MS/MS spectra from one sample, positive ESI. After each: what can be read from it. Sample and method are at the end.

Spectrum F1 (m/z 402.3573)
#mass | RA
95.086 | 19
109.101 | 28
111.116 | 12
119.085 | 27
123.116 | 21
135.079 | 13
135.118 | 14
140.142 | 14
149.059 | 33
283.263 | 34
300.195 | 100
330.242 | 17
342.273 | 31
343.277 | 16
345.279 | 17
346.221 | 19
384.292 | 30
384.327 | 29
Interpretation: Ion formula probably C23H48NO4+. This scan alone may not settle the call. Retention time: 20.1 min.

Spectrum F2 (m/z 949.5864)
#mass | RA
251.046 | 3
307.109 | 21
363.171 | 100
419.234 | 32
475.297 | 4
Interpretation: Ion formula probably C56H87O8P2+. Estimated probability 0.68. Retention time: 20.2 min.
Chance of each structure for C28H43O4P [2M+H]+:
bis(2,4-ditert-butylphenyl) hydrogen phosphate, CC(C)(C)c1ccc(OP(=O)(O)Oc2ccc(C(C)(C)C)cc2C(C)(C)C)c(C(C)(C)C)c1, p=0.30
none of these, p=0.70

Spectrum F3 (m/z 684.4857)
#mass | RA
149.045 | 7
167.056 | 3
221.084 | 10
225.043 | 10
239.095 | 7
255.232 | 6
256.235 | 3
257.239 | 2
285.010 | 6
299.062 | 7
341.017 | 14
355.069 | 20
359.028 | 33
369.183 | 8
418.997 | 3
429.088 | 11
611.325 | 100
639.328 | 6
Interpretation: Likely siloxane background ion. Estimated probability 0.95. Retention time: 20.2 min.

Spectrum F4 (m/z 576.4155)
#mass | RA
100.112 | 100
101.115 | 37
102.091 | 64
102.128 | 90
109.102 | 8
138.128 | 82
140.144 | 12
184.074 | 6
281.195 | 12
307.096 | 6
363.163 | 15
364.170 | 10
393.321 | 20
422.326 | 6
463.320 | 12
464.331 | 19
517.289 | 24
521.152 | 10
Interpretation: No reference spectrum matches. Formula: undetermined. Low-mass fragments fit 140.144 C9H18N+, 138.128 C9H16N+, 109.102 C8H13+, 102.128 C6H16N+, 100.112 C6H14N+. Retention time: 20.4 min.

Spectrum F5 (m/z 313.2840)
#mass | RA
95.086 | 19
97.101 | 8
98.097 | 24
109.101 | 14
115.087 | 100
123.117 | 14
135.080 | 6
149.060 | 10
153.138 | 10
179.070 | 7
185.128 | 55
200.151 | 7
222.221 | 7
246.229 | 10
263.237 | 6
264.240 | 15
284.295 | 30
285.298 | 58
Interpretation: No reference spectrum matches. Formula: undetermined. Low-mass fragments fit 153.138 C9H17N2+, 123.117 C9H15+, 115.087 C5H11N2O+, 109.101 C8H13+, 98.097 C6H12N+, 97.101 C7H13+, 95.086 C7H11+. Retention time: 20.5 min.

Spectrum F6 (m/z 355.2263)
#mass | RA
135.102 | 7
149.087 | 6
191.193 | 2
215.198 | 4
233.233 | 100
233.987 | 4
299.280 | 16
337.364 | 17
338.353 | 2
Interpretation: The ion is C23H31O3+. This scan alone may not settle the call. Some main peaks are unassigned, so the spectrum may be mixed. Retention time: 20.6 min.

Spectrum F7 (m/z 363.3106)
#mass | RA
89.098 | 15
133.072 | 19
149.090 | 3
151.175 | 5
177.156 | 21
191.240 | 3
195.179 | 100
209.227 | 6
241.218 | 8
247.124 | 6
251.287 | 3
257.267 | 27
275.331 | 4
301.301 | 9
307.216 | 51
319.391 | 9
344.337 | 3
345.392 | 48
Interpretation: Ion formula probably C20H43O5+. This scan alone may not settle the call. Some main peaks are unassigned, so the spectrum may be mixed. Retention time: 20.7 min.

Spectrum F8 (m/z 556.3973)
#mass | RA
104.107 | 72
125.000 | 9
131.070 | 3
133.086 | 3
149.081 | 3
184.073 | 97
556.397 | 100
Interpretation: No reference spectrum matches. Tentative formulas, best first: C27H59NO8P+ (100% of fragment height). Low-mass fragments fit 104.107 C5H14NO+. Possible markers: 104.107 (choline). Retention time: 20.7 min.

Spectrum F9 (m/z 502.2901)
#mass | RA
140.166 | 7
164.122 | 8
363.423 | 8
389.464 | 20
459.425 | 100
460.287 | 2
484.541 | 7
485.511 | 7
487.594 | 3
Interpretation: The ion is C23H46NNaO7P+. This scan alone may not settle the call. Some main peaks are unassigned, so the spectrum may be mixed. Retention time: 20.7 min.

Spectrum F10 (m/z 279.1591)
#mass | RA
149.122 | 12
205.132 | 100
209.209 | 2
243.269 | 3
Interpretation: The ion is C16H23O4+. This scan alone may not settle the call. Some main peaks are unassigned, so the spectrum may be mixed. Retention time: 20.7 min.

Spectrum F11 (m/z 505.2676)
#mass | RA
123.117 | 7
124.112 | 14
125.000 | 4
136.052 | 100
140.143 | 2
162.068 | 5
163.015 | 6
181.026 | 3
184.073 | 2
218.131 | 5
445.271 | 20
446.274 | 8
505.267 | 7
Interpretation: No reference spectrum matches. Formula: undetermined. Low-mass fragments fit 124.112 C8H14N+, 123.117 C9H15+. Retention time: 20.8 min.

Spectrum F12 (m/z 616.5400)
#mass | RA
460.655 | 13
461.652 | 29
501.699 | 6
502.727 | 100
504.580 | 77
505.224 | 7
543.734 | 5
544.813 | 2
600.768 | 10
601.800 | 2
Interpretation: Likely inorganic or metal-containing ion. Estimated probability 0.80. Retention time: 20.8 min.

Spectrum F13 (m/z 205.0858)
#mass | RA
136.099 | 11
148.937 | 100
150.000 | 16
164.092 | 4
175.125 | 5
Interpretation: The ion is C12H13O3+. This scan alone may not settle the call. Some main peaks are unassigned, so the spectrum may be mixed. Retention time: 20.8 min.

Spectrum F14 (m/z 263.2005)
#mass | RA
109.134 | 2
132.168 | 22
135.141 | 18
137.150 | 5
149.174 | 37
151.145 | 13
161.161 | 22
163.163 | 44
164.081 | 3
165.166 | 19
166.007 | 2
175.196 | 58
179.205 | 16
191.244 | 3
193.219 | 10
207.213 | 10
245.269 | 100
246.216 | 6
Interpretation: The ion is C17H27O2+. This scan alone may not settle the call. Some main peaks are unassigned, so the spectrum may be mixed. Retention time: 20.9 min.

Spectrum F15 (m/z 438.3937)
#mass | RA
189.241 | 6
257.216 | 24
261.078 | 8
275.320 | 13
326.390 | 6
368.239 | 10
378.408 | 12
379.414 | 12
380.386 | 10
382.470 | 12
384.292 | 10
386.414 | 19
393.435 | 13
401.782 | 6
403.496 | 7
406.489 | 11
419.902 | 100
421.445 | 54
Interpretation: Ion formula probably C27H52NO3+. This scan alone may not settle the call. Some main peaks are unassigned, so the spectrum may be mixed. Retention time: 20.9 min.

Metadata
Organism: Homo sapiens
Mass spectrometer: LTQ Orbitrap Velos
This injection: method: lipidomics LC-MS/MS positive mode, HSS T3 column, LTQ Orbitrap Velos; material: primary human airway epithelial cells; treatment: mock infection; time: 36 h
Study: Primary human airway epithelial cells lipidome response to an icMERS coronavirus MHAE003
